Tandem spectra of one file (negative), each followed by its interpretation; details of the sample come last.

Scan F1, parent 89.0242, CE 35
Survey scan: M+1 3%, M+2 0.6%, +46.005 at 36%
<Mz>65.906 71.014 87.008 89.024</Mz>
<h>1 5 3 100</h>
<annotation>"" "C3H3O2- (loss of H2O)" "" "precursor"</annotation>
Best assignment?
Tentative composition C3H5O3-. Eluted at 2.5 min.
Structure candidates for C3H6O3 [M-H]-, most likely first: Lactic acid, CC(O)C(=O)O 13% | Dihydroxyacetone, O=C(CO)CO 4% | 1,1-dihydroxypropan-2-one, CC(=O)C(O)O 4% | not listed 79%

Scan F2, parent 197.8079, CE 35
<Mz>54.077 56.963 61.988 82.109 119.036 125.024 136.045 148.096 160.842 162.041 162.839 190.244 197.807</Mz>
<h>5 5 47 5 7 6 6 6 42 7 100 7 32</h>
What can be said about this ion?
Likely inorganic or metal-containing ion. A better scan would help confirm this. Eluted at 2.5 min.

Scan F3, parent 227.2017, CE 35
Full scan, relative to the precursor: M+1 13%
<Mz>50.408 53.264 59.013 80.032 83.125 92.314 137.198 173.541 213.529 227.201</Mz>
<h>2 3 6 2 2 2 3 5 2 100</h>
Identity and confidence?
Composition C14H27O2-; not identified further. A better scan would help confirm this. Eluted at 2.7 min.

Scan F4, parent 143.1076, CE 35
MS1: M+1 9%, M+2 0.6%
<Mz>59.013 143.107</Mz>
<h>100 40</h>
<annotation>"C2H3O2- (loss of C6H12)" "precursor"</annotation>
Identity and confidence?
Ion C8H15O2-, likely [M-H]- of C8H16O2; structure open. Eluted at 2.6 min.
Structure candidates for C8H16O2 [M-H]-, most likely first: Hexyl acetate, CCCCCCOC(C)=O 15% | octanoate, CCCCCCCC(=O)O 12% | 3,3-dimethylhexanoic acid, CCCC(C)(C)CC(=O)O 4% | 3,5-dimethylhexanoic acid, CC(C)CC(C)CC(=O)O 4% | not listed 65%

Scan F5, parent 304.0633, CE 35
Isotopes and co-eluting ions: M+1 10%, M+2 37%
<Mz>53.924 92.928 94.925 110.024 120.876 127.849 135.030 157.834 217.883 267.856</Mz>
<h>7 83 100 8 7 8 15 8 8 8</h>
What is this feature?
Likely inorganic or metal-containing ion. A better scan would help confirm this. Eluted at 2.6 min.

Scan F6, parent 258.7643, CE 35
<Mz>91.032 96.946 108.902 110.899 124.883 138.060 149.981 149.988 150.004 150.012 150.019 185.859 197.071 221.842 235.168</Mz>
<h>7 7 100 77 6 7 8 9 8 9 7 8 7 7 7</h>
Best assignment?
Likely inorganic or metal-containing ion. The spectrum may be mixed. Eluted at 2.6 min.

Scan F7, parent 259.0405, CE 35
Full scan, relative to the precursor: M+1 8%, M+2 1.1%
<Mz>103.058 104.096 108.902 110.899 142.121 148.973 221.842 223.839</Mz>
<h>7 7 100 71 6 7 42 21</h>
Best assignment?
Likely inorganic or metal-containing ion. Eluted at 2.5 min.

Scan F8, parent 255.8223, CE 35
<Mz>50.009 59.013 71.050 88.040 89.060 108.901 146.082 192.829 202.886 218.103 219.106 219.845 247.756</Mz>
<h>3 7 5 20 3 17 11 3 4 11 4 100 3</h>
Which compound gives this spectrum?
Likely inorganic or metal-containing ion. A better scan would help confirm this. The spectrum may be mixed. Eluted at 2.6 min.

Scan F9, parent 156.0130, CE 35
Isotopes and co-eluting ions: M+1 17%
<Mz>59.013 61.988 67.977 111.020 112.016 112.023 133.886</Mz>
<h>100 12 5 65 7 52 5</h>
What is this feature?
Composition C5H3N2O4-; not identified further. What was isolated is the M+1 isotope of that ion. Eluted at 2.5 min.

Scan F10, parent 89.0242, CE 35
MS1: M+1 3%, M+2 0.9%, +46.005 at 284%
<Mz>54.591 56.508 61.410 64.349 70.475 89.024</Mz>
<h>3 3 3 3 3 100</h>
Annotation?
Tentative composition C3H5O3-. A better scan would help confirm this. Eluted at 2.6 min.

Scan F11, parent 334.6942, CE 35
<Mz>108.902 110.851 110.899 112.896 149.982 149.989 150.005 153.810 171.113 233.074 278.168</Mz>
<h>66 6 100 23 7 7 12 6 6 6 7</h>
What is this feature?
Likely inorganic or metal-containing ion. Eluted at 2.6 min.

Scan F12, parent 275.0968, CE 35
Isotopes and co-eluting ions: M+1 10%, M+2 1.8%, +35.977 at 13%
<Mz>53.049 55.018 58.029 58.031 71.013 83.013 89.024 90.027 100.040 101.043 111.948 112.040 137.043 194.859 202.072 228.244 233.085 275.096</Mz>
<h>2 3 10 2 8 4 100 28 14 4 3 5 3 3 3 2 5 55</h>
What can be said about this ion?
Ion C11H16NO7-, likely [M-H]- of C11H17NO7; structure open. What was isolated is the M+1 isotope of that ion. Eluted at 2.7 min.

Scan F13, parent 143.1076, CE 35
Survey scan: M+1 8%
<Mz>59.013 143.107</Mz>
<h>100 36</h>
<annotation>"C2H3O2- (loss of C6H12)" "precursor"</annotation>
Annotation?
Ion C8H15O2-, likely [M-H]- of C8H16O2; structure open. Eluted at 2.7 min.
Structure candidates for C8H16O2 [M-H]-, most likely first: Hexyl acetate, CCCCCCOC(C)=O 25% | not listed 75%

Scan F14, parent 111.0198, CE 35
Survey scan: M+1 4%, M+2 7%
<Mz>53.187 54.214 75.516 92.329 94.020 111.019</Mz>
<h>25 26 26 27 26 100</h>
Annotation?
Composition C4H3N2O2-; not identified further. Possibly formed in the source. Some main peaks are unassigned, so the spectrum may be mixed. Eluted at 2.5 min.

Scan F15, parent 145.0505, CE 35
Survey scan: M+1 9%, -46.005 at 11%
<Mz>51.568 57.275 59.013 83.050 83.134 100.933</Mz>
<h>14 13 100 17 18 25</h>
<annotation>"" "" "C2H3O2- (loss of C4H6O2)" "C5H7O- (loss of CH2O3)" "" ""</annotation>
Identity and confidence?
Composition C6H9O4-; not identified further. Eluted at 2.6 min.

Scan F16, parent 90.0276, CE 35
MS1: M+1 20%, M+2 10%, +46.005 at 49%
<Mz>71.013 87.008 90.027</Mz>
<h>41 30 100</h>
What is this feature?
Tentatively Lactic acid, CC(O)C(=O)O (C3H6O3, [M-H]-). What was isolated is the M+1 isotope of that ion. Eluted at 2.5 min.

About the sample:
Sample origin: Vibrio cholerae
Instrument: Thermo Fusion Orbitrap
Method: hilic neg
Strain: N16961 background
Material: bacterial cells
This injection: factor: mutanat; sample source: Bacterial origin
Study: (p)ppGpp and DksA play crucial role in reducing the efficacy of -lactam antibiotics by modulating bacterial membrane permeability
